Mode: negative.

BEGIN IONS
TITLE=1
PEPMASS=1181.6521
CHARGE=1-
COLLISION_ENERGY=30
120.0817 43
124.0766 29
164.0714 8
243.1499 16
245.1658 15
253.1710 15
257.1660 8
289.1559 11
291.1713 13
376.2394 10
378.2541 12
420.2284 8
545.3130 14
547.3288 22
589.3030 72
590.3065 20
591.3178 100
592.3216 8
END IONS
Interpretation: Unassigned. Retention 567 s.

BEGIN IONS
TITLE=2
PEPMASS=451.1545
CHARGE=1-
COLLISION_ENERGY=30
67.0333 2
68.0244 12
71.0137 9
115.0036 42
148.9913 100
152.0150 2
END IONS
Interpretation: Unassigned. Retention 569 s.

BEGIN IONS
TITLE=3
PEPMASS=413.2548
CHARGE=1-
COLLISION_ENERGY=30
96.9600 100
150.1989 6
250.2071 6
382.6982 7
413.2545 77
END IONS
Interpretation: Tentative composition C22H37O7-. Retention 580 s.

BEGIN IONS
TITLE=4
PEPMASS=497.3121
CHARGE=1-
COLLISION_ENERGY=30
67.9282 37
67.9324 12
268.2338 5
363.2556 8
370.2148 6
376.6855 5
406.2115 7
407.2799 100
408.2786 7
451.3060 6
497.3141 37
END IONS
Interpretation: Tentative composition C27H45O8-. Retention 581 s.
Fragment ions: 497.3141 = C27H45O8- precursor | 451.3060 = C26H43O6- loss of CH2O2 | 407.2799 = C24H39O5- loss of C3H6O3

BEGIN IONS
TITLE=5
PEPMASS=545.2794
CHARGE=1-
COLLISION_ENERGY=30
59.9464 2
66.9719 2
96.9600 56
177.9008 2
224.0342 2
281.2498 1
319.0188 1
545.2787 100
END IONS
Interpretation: Tentative composition C27H45O9S-. Retention 590 s.
Fragment ions: 545.2787 = C27H45O9S- precursor | 96.9600 = HO4S-
Possible structures for C27H46O9S [M-H]- (probability): CC(=CCCC(C)C1CC(OS(=O)(=O)O)C2(O)C1(C)CCC1C3(C)CCC(O)CC3C(O)CC12O)CO (20%) | none of these (80%)

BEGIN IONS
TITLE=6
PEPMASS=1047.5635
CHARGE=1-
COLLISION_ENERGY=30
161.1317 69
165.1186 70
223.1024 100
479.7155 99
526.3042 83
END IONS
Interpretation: Tentative composition C50H79N8O16-. Some main peaks are unassigned, so the spectrum may be mixed. Retention 624 s.

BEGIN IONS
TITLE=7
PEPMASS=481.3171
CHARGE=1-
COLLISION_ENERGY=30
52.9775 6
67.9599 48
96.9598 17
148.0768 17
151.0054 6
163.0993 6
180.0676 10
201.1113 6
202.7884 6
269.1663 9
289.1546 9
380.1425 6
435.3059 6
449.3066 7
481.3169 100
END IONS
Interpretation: Tentative composition C27H45O7-. This ion alone may not settle the call. Retention 644 s.

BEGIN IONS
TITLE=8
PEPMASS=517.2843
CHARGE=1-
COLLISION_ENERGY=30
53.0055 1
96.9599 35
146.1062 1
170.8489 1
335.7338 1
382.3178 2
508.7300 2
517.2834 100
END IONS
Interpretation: [M-H]- of C26H46O8S; probably CC(CCC(CCO)OS(=O)(=O)O)C1CCC2C3C(O)CC4CC(O)CCC4(C)C3CC(O)C12C or a near isomer. Retention 659 s.
Fragment ions: 517.2834 = C26H45O8S- precursor | 96.9599 = HO4S-
Possible structures for C26H46O8S [M-H]- (probability): CC(CCC(CCO)OS(=O)(=O)O)C1CCC2C3C(O)CC4CC(O)CCC4(C)C3CC(O)C12C (28%) | none of these (72%)

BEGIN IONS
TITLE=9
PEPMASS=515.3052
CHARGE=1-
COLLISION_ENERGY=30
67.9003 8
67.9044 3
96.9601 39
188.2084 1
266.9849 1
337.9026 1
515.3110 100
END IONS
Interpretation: Formula candidates: C27H47O7S- 0.12. Retention 662 s.

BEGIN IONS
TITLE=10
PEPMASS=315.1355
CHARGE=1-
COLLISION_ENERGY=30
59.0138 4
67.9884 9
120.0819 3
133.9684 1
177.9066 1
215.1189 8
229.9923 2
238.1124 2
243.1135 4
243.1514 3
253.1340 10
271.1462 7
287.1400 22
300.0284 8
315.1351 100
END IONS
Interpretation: Mass differences fit CO to 287.1400, CO2 to 271.1462. Retention 664 s.

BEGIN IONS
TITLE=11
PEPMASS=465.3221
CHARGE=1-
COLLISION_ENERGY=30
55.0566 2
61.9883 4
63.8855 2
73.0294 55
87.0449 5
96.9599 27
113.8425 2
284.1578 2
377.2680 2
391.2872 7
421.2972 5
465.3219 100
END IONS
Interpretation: Tentative composition C27H45O6-. Retention 668 s.
Fragment ions: 465.3219 = C27H45O6- precursor | 377.2680 = C23H37O4- loss of C4H8O2 | 87.0449 = C4H7O2- | 73.0294 = C3H5O2-

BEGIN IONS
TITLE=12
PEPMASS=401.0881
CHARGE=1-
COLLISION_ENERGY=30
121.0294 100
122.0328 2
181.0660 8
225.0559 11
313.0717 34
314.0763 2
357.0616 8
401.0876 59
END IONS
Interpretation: Tentative composition C20H17O9-. Retention 674 s.
Fragment ions: 401.0876 = C20H17O9- precursor | 357.0616 = C18H13O8- loss of C2H4O | 313.0717 = C17H13O6- loss of C3H4O3 | 225.0559 = C14H9O3- | 181.0660 = C13H9O- | 121.0294 = C7H5O2-
Possible structures for C20H18O9 [M-H]- (probability): O=C(O)c1ccc(C(=O)OCCOC(=O)c2ccc(C(=O)OCCO)cc2)cc1 (34%) | O=C(O)c1ccc(C(=O)OCCOCCOC(=O)c2ccc(C(=O)O)cc2)cc1 (8%) | none of these (58%)

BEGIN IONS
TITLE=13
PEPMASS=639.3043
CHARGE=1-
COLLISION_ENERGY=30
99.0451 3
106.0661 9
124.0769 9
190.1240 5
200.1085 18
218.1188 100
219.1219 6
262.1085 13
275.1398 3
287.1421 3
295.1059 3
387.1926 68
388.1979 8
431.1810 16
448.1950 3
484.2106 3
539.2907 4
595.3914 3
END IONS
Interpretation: Tentative composition C33H43N4O9-. This ion alone may not settle the call. Retention 675 s.
Fragment ions: 431.1810 = C22H27N2O7- | 387.1926 = C21H27N2O5- | 262.1085 = C14H16NO4- | 218.1188 = C13H16NO2- | 200.1085 = C13H14NO- | 190.1240 = C12H16NO- | 124.0769 = C7H10NO- | 106.0661 = C7H8N-

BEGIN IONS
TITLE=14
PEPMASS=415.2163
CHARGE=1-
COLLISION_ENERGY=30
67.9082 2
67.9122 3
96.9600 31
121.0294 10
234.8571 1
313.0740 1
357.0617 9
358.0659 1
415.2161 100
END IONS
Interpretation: Formula candidates: C21H35O6S- 0.53. Top candidate: [M-H]- of C21H36O6S. Under C21H35O6S-: fragments: 121.0294 C7H5O2-, 96.9600 HO4S-. Retention 691 s.

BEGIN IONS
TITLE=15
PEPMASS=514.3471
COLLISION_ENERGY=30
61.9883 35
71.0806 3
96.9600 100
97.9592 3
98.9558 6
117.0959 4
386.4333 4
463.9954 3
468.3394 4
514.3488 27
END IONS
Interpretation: Ion formula C28H49O8-; adduct and structure open. What was isolated is the M+1 isotope of that ion. Retention 692 s.

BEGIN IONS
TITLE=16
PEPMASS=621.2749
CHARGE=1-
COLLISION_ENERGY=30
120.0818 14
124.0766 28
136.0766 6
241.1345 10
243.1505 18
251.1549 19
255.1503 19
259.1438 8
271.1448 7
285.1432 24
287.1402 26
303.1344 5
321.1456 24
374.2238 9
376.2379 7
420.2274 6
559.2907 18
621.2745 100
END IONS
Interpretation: Unknown. Retention 696 s.

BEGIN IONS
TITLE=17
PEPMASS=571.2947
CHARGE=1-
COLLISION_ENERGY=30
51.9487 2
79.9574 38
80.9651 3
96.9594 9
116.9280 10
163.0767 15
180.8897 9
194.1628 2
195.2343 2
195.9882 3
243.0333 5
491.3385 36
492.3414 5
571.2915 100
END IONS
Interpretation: Formula candidates: C29H47O9S- 0.69. Top candidate: [M-H]- of C29H48O9S. Under C29H47O9S-: fragment formulas: 491.3385 C29H47O6-, 243.0333 C10H11O5S-, 163.0767 C10H11O2-, 96.9594 HO4S-, 80.9651 HO3S-. Mass differences fit SO3 to 491.3385. Retention 700 s.

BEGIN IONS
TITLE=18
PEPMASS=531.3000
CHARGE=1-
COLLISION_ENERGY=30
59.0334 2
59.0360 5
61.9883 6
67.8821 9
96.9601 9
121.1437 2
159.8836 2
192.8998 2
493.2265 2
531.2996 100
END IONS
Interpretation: Tentative composition C27H47O8S-. Retention 701 s.

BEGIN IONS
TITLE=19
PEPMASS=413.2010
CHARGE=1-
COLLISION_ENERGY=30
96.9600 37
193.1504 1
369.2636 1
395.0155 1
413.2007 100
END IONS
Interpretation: Tentative composition C21H33O6S-. This ion alone may not settle the call. Retention 701 s.
Fragment ions: 413.2007 = C21H33O6S- precursor | 96.9600 = HO4S-

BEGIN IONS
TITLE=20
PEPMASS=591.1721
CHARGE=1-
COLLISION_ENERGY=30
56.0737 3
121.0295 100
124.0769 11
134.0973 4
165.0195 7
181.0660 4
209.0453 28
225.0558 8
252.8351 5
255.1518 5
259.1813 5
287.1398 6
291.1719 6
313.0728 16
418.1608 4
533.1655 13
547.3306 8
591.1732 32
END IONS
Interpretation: Likely formula C28H32O14 ([M-H]-, ion C28H31O14-). Retention 703 s.
Fragment ions: 591.1732 = C28H31O14- precursor | 533.1655 = C26H29O12- loss of C2H2O2 | 225.0558 = C14H9O3- | 209.0453 = C10H9O5- | 165.0195 = C8H5O4- | 121.0295 = C7H5O2-

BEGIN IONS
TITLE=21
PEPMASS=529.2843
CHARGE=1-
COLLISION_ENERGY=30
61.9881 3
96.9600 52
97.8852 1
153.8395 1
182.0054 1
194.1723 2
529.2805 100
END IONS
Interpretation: Tentative composition C27H45O8S-. This ion alone may not settle the call. Retention 705 s.
Fragment ions: 529.2805 = C27H45O8S- precursor | 96.9600 = HO4S-

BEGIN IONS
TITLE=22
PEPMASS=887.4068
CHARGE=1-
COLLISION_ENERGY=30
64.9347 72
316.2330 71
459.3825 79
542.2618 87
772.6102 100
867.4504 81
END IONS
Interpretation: Tentative composition C49H53F2N8O6-. Some main peaks are unassigned, so the spectrum may be mixed. Retention 707 s.

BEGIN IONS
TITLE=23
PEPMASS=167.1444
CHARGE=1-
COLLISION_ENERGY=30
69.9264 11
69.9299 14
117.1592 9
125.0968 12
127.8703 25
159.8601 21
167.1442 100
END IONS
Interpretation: Likely formula C11H20O ([M-H]-, ion C11H19O-). Retention 710 s.

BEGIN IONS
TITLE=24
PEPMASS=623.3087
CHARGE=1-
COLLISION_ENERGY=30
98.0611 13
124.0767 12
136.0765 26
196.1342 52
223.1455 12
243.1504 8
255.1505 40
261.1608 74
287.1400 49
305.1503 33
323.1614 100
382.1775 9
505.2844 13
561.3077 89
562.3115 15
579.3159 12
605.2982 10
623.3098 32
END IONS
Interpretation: Mass differences fit H2O to 605.2982. Retention 711 s.

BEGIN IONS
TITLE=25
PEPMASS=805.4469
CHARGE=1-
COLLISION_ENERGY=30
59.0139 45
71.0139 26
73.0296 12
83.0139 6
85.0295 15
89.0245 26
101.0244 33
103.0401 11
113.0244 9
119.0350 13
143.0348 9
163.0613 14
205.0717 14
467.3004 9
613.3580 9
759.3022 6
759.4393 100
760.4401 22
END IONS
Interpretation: Mass differences fit CH2O2 to 759.4393. Retention 716 s.

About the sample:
MS platform: Thermo Scientific Q Exactive Plus
